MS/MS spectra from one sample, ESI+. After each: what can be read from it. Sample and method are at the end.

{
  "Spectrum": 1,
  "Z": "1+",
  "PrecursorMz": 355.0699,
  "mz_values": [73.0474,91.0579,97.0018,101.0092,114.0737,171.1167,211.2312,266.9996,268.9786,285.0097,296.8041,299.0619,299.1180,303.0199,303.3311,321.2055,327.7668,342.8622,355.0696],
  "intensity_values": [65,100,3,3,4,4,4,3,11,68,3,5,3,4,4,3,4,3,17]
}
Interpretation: Likely siloxane background ion. Confidence 0.95. RT = 15.4 min

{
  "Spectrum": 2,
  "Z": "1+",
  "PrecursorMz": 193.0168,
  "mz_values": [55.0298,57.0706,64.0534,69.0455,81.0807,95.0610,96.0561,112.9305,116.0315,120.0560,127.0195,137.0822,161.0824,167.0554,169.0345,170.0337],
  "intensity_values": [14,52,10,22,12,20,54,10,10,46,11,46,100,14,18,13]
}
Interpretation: No confident match or formula. RT = 15.4 min

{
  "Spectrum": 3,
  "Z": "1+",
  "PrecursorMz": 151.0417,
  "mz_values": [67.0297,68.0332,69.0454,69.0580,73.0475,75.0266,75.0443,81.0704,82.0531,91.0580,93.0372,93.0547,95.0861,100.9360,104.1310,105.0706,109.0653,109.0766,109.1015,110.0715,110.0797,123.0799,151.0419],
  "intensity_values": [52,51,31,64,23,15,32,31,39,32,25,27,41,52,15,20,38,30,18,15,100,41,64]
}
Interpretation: Fragments with one fitting formula: 93.0547 C3H9O3+, 75.0443 C3H7O2+. RT = 15.4 min

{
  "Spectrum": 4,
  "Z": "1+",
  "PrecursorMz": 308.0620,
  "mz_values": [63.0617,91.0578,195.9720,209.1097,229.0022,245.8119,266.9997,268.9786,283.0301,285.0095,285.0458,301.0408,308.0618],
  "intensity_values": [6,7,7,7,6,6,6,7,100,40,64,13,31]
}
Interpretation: Likely metal adduct ion. Confidence 0.62. RT = 15.4 min

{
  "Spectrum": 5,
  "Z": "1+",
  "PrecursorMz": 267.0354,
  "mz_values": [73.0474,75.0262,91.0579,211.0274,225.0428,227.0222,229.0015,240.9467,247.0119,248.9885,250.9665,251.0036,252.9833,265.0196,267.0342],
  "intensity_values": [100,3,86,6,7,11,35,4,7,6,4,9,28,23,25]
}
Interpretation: Likely metal adduct ion. A better scan would help confirm this. Confidence 0.95. RT = 15.4 min

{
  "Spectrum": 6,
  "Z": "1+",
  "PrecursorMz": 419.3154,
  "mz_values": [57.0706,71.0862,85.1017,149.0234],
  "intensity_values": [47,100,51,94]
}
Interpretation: C26H43O4+; most likely C26H42O4 as [M+H]+. No structure assigned. Likely class: Benzene and substituted derivatives. Confidence 0.98. RT = 15.4 min.
Candidates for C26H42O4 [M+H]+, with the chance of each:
  Diisononyl phthalate, CC(C)CCCCCCOC(=O)c1ccccc1C(=O)OCCCCCCC(C)C 0.30
  Bis(3,5,5-trimethylhexyl) phthalate, CC(CCOC(=O)c1ccccc1C(=O)OCCC(C)CC(C)(C)C)CC(C)(C)C 0.05
  bis(2,4-dimethylheptyl) benzene-1,2-dicarboxylate, CCCC(C)CC(C)COC(=O)c1ccccc1C(=O)OCC(C)CC(C)CCC 0.03
  something else 0.62
Peak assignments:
  57.0706 = C4H9+
  71.0862 = C5H11+
  85.1017 = C6H13+
  149.0234 = C8H5O3+

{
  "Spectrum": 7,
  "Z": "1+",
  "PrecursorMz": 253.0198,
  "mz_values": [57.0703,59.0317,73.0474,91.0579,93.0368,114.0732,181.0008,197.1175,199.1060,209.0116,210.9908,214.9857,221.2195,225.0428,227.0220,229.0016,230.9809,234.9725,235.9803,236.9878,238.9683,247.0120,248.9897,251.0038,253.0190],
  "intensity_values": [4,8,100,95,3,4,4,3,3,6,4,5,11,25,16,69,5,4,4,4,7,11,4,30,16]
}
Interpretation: Reads as iron adduct ion (FeC7H17O4S+). Confidence 0.92. RT = 15.4 min

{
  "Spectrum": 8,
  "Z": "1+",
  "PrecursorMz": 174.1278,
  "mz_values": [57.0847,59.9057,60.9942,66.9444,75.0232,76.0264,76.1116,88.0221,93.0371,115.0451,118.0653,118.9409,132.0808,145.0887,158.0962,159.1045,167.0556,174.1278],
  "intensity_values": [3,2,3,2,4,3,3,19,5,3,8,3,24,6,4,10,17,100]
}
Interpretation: Tentatively 2,2,4-Trimethyl-1,2-dihydroquinoline, CC1=CC(C)(C)Nc2ccccc21 (C12H15N, [M+H]+). RT = 15.4 min

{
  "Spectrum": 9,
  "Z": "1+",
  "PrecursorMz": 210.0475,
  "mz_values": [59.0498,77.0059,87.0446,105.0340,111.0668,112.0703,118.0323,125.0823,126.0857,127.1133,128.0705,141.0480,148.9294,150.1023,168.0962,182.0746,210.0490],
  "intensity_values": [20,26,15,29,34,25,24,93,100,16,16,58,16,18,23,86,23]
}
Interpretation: Losses from the precursor: H3PO4 to 112.0703. Fragments with one fitting formula: 87.0446 C4H7O2+, 59.0498 C3H7O+. RT = 15.4 min

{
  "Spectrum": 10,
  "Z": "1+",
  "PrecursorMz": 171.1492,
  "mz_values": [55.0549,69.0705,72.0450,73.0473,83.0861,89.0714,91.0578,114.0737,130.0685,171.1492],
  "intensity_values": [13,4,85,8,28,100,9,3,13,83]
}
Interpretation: C9H19N2O+; most likely C9H18N2O as [M+H]+. No structure assigned. Confidence 0.89. RT = 15.4 min.
Candidates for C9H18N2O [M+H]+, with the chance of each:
  3-Cyclohexyl-1,1-dimethylurea, CN(C)C(=O)NC1CCCCC1 0.15
  something else 0.85
Peak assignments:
  55.0549 = C4H7+
  72.0450 = C3H6NO+ (loss of C6H13N)
  83.0861 = C6H11+ (loss of C3H8N2O)
  89.0714 = C3H9N2O+ (loss of C6H10)
  171.1492 = precursor

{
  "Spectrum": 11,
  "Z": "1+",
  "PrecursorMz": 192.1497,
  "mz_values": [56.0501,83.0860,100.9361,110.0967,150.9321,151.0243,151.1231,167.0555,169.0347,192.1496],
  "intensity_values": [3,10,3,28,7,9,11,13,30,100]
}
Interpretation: Best ion formula, uncertain: C11H18N3+. RT = 15.4 min

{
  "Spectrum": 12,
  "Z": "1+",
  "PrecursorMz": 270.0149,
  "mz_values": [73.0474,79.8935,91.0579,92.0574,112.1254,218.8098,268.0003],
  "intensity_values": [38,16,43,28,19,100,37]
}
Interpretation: Likely siloxane background ion. A better scan would help confirm this. Confidence 0.93. RT = 15.4 min

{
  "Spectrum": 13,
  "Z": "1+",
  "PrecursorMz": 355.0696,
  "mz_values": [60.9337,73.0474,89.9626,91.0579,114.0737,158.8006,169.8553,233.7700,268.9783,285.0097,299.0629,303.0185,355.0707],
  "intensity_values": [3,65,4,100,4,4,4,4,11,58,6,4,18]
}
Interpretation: Likely siloxane background ion. Confidence 0.95. RT = 15.4 min

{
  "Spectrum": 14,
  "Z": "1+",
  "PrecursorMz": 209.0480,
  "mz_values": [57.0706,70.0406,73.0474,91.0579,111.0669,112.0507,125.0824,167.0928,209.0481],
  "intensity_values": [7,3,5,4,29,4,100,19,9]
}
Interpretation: Fragments with one fitting formula: 111.0669 C4H7N4+. RT = 15.5 min

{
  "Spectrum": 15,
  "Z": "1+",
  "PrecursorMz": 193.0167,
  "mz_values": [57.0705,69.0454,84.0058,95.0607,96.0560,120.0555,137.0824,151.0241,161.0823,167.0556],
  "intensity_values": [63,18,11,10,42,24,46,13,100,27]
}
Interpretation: Not annotated. RT = 15.5 min

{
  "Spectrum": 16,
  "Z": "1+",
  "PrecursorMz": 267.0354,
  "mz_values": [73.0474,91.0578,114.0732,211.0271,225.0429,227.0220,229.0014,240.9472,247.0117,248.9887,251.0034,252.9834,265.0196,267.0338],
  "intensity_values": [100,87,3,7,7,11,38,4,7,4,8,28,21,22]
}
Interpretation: Likely inorganic or metal-containing ion. A better scan would help confirm this. Confidence 0.78. RT = 15.5 min

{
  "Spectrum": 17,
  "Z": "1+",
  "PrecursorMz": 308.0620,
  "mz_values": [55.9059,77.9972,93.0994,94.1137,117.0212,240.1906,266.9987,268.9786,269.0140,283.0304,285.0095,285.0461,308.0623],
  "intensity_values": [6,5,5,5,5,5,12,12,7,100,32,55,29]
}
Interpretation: Likely metal adduct ion. Confidence 0.62. RT = 15.5 min

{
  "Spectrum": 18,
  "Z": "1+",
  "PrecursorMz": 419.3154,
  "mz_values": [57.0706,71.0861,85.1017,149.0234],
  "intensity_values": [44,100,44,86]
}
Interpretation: C26H43O4+; most likely C26H42O4 as [M+H]+. No structure assigned. Confidence 0.98. RT = 15.5 min.
Candidates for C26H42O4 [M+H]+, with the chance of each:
  Diisononyl phthalate, CC(C)CCCCCCOC(=O)c1ccccc1C(=O)OCCCCCCC(C)C 0.30
  Bis(3,5,5-trimethylhexyl) phthalate, CC(CCOC(=O)c1ccccc1C(=O)OCCC(C)CC(C)(C)C)CC(C)(C)C 0.05
  bis(2,4-dimethylheptyl) benzene-1,2-dicarboxylate, CCCC(C)CC(C)COC(=O)c1ccccc1C(=O)OCC(C)CC(C)CCC 0.03
  something else 0.62
Peak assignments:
  57.0706 = C4H9+
  71.0861 = C5H11+
  85.1017 = C6H13+
  149.0234 = C8H5O3+

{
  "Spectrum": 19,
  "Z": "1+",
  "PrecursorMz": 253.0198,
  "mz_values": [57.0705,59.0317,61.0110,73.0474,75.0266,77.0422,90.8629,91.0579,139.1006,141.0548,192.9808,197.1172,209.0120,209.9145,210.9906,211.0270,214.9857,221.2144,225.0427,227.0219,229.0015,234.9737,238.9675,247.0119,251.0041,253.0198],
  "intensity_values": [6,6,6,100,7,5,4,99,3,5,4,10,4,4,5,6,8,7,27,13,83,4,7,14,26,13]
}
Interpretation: Reads as iron adduct ion (FeC7H17O4S+). Confidence 0.92. RT = 15.5 min

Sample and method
Acquired on: Q Exactive HF
Preparation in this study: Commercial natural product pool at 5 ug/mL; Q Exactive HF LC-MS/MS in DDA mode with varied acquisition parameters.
Method: DDA, MS2 resolution 30K
Dose: 5 ug/mL
Material: commercial natural products pool
Data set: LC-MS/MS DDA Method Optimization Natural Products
Tags: Natural compounds, Parameters, DDA
MassIVE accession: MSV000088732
